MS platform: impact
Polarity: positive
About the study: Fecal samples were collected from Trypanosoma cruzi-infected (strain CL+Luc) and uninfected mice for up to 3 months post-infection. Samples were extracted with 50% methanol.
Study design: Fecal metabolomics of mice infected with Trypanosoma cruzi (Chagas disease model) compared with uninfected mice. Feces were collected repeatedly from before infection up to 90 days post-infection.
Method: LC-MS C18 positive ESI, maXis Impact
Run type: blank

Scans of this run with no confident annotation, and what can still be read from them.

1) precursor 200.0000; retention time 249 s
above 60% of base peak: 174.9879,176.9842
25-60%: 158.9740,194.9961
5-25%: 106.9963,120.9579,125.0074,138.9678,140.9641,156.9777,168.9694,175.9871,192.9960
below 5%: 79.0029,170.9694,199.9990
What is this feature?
Likely inorganic or metal-containing ion.

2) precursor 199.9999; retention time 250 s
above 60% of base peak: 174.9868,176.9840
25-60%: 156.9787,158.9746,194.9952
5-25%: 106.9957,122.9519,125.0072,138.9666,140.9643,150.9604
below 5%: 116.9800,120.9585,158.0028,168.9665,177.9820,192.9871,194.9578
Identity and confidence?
Likely inorganic or metal-containing ion.

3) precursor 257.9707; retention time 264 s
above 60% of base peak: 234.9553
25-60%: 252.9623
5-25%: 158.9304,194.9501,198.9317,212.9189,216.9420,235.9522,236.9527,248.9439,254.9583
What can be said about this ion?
Likely inorganic or metal-containing ion.

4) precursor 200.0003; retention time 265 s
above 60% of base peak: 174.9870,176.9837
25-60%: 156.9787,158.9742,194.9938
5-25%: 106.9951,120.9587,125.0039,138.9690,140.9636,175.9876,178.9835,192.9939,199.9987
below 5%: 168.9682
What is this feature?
Likely inorganic or metal-containing ion.

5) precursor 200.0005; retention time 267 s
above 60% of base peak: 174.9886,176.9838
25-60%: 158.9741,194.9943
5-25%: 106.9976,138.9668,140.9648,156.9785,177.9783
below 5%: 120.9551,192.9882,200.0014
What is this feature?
Likely inorganic or metal-containing ion.

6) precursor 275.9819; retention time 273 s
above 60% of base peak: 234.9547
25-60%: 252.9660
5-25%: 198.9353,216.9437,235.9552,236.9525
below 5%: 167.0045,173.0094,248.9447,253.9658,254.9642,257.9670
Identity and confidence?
Likely inorganic or metal-containing ion.

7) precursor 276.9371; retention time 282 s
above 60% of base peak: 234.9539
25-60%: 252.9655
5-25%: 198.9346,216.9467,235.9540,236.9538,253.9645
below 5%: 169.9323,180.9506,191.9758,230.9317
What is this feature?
Likely inorganic or metal-containing ion.

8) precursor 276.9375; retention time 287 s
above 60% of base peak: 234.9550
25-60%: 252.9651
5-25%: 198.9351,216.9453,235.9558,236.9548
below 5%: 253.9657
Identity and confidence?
Likely inorganic or metal-containing ion.

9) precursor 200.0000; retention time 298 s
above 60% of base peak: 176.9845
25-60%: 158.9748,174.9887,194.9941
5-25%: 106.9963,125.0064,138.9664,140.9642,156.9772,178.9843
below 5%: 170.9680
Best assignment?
Likely inorganic or metal-containing ion.

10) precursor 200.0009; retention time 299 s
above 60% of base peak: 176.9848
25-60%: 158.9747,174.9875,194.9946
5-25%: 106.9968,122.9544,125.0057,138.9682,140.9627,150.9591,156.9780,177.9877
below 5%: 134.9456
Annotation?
Likely inorganic or metal-containing ion.

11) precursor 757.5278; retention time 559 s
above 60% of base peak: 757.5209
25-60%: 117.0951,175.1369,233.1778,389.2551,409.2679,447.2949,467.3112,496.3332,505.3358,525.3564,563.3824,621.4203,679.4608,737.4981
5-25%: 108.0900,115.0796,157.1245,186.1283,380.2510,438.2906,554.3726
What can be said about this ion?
No formula scored well. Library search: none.

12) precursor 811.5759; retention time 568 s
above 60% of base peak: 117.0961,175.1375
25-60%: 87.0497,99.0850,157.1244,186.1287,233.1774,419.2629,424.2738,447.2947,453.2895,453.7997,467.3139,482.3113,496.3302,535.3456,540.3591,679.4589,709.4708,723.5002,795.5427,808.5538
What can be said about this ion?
No formula scored well. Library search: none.

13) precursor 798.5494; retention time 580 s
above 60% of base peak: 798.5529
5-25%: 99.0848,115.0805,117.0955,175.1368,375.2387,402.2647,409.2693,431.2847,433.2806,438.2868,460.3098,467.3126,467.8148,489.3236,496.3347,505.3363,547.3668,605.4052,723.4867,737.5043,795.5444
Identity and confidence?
No formula scored well. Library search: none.

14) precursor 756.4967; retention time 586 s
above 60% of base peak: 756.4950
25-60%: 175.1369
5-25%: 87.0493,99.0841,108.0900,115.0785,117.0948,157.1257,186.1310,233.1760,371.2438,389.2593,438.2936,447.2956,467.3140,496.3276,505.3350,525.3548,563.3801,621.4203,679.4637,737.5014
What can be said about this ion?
Best ion formula, uncertain: C40H70NO12+. This scan alone may not settle the call.
Assigned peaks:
- 233.1760: C12H25O4+
- 371.2438: C20H35O6+
- 447.2956: C23H43O8+
- 496.3276: C27H46NO7+
- 563.3801: C29H55O10+
- 679.4637: C35H67O12+
- 756.4950: C40H70NO12+ (precursor)

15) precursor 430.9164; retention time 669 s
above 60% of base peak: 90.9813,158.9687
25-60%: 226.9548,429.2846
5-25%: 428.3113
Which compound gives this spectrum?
Likely salt cluster ion: C6H6O12Na7+.

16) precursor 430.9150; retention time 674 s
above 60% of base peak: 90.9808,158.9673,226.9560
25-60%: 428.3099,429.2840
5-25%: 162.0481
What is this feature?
Likely salt cluster ion: C6H6O12Na7+.

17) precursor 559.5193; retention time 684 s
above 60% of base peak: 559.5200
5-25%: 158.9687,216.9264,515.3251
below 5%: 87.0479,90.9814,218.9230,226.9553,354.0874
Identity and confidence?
Likely inorganic or metal-containing ion.

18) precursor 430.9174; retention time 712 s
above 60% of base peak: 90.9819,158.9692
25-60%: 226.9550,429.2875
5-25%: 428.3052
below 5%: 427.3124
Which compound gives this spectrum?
Likely salt cluster ion: C6H6O12Na7+.

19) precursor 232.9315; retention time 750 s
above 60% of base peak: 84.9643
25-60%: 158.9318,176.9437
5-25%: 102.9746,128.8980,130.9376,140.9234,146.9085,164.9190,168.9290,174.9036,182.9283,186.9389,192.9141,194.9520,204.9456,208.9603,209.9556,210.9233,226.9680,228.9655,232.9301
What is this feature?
Likely inorganic or metal-containing ion.
